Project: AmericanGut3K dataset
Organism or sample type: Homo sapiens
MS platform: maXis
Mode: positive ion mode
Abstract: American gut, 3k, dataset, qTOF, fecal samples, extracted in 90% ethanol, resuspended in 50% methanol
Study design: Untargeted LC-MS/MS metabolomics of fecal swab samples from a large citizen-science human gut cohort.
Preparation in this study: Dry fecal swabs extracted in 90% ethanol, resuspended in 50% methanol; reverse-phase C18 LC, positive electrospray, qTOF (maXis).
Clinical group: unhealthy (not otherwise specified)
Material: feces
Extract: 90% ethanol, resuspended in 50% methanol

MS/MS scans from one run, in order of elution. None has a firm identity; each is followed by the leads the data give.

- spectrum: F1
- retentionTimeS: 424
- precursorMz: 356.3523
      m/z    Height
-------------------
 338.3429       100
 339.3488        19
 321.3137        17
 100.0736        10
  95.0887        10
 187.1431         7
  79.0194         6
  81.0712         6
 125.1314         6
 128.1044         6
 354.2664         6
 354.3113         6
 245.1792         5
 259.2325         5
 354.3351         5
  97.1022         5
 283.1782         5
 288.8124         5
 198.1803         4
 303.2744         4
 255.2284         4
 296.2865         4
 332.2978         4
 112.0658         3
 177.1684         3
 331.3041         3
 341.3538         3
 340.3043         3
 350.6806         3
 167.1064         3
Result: Ion formula C22H46NO2+; adduct and structure open.

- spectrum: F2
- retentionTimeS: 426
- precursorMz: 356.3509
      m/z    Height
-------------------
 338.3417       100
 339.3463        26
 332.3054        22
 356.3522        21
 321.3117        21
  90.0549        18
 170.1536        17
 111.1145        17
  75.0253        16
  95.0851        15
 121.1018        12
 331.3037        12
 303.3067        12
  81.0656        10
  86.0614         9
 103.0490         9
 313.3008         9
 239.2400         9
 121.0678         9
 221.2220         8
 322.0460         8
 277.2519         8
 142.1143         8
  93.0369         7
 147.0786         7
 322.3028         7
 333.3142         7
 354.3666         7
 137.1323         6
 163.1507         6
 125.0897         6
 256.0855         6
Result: C22H46NO2+; most likely C22H45NO2 as [M+H]+. No structure assigned. This scan alone may not settle the call.
Annotated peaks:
  90.0549 C3H8NO2+
  95.0851 C7H11+
  121.1018 C9H13+
  137.1323 C10H17+
  170.1536 C10H20NO+
  338.3417 C22H44NO+ (loss of H2O)
  356.3522 C22H46NO2+ precursor

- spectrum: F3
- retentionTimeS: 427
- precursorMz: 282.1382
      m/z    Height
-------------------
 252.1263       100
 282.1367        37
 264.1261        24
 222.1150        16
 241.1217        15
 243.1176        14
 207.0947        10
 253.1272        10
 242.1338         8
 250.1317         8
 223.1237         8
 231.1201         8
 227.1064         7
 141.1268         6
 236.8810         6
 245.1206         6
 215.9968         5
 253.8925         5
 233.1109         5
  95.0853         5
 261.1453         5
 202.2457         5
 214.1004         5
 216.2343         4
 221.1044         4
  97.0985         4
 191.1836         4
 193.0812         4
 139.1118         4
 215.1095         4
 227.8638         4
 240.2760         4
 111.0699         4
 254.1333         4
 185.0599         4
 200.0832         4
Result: Mass differences fit H2O to 264.1261, CH2O to 252.1263. By mass alone: 141.1268 C9H17O+, 95.0853 C7H11+. No formula scored well. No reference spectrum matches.

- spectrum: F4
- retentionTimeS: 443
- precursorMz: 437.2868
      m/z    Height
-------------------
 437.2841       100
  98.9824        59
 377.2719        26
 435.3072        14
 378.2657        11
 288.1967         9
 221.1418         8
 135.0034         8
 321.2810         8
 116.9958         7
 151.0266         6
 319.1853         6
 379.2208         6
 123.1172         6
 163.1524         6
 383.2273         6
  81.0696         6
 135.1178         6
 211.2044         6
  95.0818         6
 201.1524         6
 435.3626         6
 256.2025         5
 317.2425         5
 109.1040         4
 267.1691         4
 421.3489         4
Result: Best ion formula, uncertain: C23H42NaO6+. This scan alone may not settle the call.

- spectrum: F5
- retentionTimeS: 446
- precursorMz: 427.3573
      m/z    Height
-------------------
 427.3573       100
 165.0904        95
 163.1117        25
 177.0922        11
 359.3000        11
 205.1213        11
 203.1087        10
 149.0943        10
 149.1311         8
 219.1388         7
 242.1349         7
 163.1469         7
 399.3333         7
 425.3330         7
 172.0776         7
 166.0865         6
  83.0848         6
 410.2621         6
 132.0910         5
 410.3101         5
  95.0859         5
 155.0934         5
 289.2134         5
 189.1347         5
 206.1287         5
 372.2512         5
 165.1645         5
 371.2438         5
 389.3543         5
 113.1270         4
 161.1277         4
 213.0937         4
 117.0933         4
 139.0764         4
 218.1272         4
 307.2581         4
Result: C29H47O2+; most likely C29H46O2 as [M+H]+. No structure assigned. Likely class: Prenol lipids.
Annotated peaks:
  83.0848 C6H11+
  95.0859 C7H11+
  163.1117 C11H15O+
  163.1469 C12H19+
  165.0904 C10H13O2+
  205.1213 C13H17O2+
  427.3573 C29H47O2+ precursor
Possible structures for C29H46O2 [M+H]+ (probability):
  CC(C)=CCCC(C)=CCCC(C)CCCC1(C)CCc2c(C)c(O)c(C)c(C)c2O1, p=0.21
  Cc1c(C)c2c(c(C)c1O)CCC(C)(CCCC(C)CC=CC(C)C=CCC(C)C)O2, p=0.11
  C=CC(C(C)CCC=C(C)CCCC(C)C)C1(C)CCc2c(C)c(O)c(C)c(C)c2O1, p=0.06
  something else, p=0.62

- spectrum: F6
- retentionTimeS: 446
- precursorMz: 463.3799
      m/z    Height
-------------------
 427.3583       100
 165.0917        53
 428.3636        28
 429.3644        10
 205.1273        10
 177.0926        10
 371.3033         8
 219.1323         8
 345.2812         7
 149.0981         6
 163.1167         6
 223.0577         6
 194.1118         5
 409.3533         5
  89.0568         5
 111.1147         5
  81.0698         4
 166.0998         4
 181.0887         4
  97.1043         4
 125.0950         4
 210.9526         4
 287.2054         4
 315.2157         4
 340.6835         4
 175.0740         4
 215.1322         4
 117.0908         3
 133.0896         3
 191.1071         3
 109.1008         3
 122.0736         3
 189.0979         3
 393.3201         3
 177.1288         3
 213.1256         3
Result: Ion formula C29H51O4+; adduct and structure open. This scan alone may not settle the call.

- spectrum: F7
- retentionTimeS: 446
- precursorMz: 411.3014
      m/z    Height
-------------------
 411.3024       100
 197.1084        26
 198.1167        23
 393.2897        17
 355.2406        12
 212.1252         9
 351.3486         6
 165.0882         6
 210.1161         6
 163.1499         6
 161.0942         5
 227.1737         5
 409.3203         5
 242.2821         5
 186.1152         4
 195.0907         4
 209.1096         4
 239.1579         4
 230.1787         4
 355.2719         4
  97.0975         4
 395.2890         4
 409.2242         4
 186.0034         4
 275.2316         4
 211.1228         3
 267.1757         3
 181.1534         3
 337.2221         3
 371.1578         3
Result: Mass differences fit H2O to 393.2897. Formula candidates: C24H44O3P+ 0.11. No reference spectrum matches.

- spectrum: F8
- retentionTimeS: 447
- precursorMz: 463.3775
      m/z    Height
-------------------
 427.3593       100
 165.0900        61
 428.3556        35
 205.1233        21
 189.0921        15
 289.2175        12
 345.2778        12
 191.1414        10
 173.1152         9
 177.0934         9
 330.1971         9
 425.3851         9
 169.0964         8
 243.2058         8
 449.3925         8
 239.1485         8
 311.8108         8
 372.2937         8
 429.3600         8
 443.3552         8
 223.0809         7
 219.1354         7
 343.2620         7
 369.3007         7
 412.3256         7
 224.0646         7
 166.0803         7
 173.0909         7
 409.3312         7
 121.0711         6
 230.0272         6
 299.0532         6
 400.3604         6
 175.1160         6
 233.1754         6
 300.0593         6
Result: Ion formula C29H51O4+; adduct and structure open. This scan alone may not settle the call.

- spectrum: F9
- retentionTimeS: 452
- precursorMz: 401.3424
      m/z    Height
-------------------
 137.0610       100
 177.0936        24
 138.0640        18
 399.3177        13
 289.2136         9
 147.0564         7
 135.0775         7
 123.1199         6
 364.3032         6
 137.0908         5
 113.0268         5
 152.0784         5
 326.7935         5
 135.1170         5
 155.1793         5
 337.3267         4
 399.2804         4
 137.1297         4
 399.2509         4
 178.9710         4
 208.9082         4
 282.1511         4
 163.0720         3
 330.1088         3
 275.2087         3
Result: Ion formula C27H45O2+; adduct and structure open. This scan alone may not settle the call.

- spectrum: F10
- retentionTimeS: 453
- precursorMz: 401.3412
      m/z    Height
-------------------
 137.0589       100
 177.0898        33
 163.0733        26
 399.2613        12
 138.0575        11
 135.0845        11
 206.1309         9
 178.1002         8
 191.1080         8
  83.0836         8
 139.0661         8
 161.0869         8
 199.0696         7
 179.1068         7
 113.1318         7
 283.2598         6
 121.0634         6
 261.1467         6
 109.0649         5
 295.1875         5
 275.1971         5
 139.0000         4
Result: C27H45O2+; most likely C27H44O2 as [M+H]+. No structure assigned. This scan alone may not settle the call.
Annotated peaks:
  109.0649 C7H9O+
  113.1318 C8H17+
  137.0589 C8H9O2+
  177.0898 C11H13O2+
  179.1068 C11H15O2+
Possible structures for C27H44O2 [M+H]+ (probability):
  2,8-dimethyl-2-(4,8,12-trimethyltridecyl)chromen-6-ol, Cc1cc(O)cc2c1OC(C)(CCCC(C)CCCC(C)CCCC(C)C)C=C2, p=0.11
  CC(=CCCC(C)CCCC1(C)CCc2cc(O)cc(C)c2O1)CCCC(C)C, p=0.10
  CC(=CCCC1(C)CCc2cc(O)cc(C)c2O1)CCCC(C)CCCC(C)C, p=0.07
  CC(C)=CCCC(C)CCCC(C)CCCC1(C)CCc2cc(O)cc(C)c2O1, p=0.04
  something else, p=0.68

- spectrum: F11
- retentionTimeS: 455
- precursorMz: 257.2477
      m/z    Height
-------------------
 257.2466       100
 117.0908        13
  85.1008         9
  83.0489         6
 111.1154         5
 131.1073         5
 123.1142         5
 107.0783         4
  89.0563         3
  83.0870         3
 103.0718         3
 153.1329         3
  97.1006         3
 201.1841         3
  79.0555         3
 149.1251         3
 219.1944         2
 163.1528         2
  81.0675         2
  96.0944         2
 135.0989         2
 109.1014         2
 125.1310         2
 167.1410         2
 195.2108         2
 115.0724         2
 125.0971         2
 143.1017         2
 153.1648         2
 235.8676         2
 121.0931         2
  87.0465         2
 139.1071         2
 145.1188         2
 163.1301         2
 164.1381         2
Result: Ion formula C16H33O2+; adduct and structure open.

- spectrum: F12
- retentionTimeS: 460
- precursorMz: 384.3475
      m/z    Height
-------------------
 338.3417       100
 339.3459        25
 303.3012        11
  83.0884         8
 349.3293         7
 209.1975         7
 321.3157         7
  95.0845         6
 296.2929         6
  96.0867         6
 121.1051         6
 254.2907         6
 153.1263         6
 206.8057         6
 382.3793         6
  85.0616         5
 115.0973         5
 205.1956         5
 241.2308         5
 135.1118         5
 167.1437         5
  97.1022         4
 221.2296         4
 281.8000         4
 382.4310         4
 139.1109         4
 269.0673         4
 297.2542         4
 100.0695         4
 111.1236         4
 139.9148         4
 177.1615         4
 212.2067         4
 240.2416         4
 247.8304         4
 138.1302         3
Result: C23H46NO3+; most likely C23H45NO3 as [M+H]+. No structure assigned. Likely class: Carboxylic acids and derivatives.
Annotated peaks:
  95.0845 C7H11+
  139.1109 C9H15O+
  153.1263 C10H17O+
  167.1437 C11H19O+
  205.1956 C15H25+
  321.3157 C22H41O+ (loss of CH5NO2)
  338.3417 C22H44NO+ (loss of CH2O2)

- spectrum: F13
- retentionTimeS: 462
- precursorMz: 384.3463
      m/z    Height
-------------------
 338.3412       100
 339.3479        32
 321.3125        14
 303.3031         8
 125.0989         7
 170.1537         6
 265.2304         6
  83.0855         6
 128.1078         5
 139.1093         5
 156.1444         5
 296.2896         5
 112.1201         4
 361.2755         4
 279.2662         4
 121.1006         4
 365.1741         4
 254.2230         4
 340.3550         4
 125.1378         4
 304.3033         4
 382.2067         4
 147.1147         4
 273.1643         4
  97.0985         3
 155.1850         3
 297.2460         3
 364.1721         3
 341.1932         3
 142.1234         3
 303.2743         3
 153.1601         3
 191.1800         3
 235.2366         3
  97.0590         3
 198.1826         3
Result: Best ion formula, uncertain: C23H46NO3+.
Annotated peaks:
  83.0855 C6H11+
  121.1006 C9H13+
  170.1537 C10H20NO+
  303.3031 C22H39+ (loss of CH7NO3)
  338.3412 C22H44NO+ (loss of CH2O2)

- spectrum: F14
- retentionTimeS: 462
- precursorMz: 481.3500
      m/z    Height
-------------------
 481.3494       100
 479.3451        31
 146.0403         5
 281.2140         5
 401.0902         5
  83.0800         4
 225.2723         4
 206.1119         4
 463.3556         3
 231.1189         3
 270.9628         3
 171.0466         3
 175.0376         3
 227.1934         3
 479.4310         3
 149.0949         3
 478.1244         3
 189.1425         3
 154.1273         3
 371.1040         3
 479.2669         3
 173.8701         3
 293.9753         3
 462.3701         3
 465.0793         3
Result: Best ion formula, uncertain: C26H50NaO6+. This ion alone may not settle the call.

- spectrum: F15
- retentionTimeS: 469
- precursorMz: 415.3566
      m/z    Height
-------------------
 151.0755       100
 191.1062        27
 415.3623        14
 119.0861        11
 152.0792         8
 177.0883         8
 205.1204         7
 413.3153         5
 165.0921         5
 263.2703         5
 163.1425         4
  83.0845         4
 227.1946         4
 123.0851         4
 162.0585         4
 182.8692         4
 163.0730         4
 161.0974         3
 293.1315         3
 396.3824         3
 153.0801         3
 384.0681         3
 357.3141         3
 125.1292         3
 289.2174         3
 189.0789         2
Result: Best ion formula, uncertain: C28H47O2+. This scan alone may not settle the call.
Annotated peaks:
  119.0861 C9H11+
  151.0755 C9H11O2+
  191.1062 C12H15O2+
